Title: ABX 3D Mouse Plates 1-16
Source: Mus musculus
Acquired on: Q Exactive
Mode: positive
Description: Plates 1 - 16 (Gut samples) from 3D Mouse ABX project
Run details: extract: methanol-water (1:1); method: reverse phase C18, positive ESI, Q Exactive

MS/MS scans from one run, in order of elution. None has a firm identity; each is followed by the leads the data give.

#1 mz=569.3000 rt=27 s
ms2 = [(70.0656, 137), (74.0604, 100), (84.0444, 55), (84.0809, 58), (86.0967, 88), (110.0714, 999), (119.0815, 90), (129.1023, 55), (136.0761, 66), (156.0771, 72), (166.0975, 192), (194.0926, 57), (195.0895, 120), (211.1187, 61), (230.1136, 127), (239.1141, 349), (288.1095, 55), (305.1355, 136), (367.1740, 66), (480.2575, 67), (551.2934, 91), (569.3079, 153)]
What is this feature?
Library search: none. No confident formula. Small ions: 166.0975 C8H12N3O+, 156.0771 C6H10N3O2+, 136.0761 C8H10NO+, 119.0815 C4H11N2O2+, 110.0714 C5H8N3+, 86.0967 C5H12N+, 74.0604 C3H8NO+, 70.0656 C4H8N+.

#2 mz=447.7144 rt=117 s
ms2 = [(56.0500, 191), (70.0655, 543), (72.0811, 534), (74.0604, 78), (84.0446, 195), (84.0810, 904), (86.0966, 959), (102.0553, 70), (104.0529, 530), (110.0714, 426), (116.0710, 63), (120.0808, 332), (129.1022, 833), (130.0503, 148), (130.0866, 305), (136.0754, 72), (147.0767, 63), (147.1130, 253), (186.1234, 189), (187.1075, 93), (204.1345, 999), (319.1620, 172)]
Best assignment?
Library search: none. No confident formula. Small ions: 147.1130 C6H15N2O2+, 130.0866 C6H12NO2+, 120.0808 C8H10N+, 110.0714 C5H8N3+, 86.0966 C5H12N+, 84.0810 C5H10N+, 72.0811 C4H10N+, 70.0655 C4H8N+.

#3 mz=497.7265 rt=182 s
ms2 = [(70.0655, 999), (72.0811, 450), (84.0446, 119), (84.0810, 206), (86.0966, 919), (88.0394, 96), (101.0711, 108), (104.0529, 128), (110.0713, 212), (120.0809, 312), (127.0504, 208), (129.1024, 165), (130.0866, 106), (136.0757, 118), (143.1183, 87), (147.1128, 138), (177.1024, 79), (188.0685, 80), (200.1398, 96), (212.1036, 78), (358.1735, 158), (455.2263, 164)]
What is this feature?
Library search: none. No confident formula. Small ions: 147.1128 C6H15N2O2+, 127.0504 C5H7N2O2+, 120.0809 C8H10N+, 110.0713 C5H8N3+, 86.0966 C5H12N+, 84.0810 C5H10N+, 72.0811 C4H10N+, 70.0655 C4H8N+.

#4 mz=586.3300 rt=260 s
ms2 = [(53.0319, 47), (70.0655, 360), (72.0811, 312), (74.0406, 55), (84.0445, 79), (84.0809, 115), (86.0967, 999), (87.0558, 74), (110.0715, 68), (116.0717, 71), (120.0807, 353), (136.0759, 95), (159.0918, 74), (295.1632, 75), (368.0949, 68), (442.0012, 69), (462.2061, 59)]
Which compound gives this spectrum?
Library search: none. No confident formula. Small ions: 159.0918 C10H11N2+, 136.0759 C8H10NO+, 120.0807 C8H10N+, 86.0967 C5H12N+, 84.0809 C5H10N+, 84.0445 C4H6NO+, 72.0811 C4H10N+, 70.0655 C4H8N+.

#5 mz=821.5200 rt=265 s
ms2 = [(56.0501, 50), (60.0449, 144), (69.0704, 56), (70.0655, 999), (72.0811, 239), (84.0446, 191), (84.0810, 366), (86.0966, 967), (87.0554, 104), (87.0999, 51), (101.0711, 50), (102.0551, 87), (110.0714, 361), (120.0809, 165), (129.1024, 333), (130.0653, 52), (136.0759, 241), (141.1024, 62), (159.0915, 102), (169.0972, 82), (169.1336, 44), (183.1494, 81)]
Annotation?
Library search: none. No confident formula. Small ions: 136.0759 C8H10NO+, 120.0809 C8H10N+, 110.0714 C5H8N3+, 86.0966 C5H12N+, 84.0810 C5H10N+, 84.0446 C4H6NO+, 72.0811 C4H10N+, 70.0655 C4H8N+.

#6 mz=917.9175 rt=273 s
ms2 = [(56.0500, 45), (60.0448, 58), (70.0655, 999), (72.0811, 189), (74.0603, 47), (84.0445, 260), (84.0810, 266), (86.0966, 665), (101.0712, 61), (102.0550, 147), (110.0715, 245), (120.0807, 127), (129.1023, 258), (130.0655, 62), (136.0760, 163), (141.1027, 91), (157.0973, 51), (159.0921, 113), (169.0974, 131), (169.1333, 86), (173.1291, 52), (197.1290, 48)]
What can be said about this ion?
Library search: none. No confident formula. Small ions: 136.0760 C8H10NO+, 110.0715 C5H8N3+, 102.0550 C4H8NO2+, 86.0966 C5H12N+, 84.0810 C5H10N+, 84.0445 C4H6NO+, 72.0811 C4H10N+, 70.0655 C4H8N+.

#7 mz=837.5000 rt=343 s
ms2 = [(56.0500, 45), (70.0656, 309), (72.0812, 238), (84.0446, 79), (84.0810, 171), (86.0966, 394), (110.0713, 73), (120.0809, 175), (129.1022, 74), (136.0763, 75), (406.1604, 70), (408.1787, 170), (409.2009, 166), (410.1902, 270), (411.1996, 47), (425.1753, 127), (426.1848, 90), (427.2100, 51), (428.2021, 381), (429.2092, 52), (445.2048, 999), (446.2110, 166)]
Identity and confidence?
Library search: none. No confident formula. Small ions: 136.0763 C8H10NO+, 120.0809 C8H10N+, 110.0713 C5H8N3+, 86.0966 C5H12N+, 84.0810 C5H10N+, 84.0446 C4H6NO+, 72.0812 C4H10N+, 70.0656 C4H8N+.
